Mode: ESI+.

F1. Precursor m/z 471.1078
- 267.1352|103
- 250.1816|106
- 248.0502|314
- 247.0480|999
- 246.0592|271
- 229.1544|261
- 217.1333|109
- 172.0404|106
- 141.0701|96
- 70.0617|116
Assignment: The ion is C26H16N4NaO4+. Another ion of the same compound would help confirm this. tR 178 s.

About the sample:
Species: Pseudomonas aeruginosa
Acquired on: microTOF LC
Extract: ethyl acetate/methanol
Genotype: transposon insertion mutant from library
Strain: PA14
Dataset: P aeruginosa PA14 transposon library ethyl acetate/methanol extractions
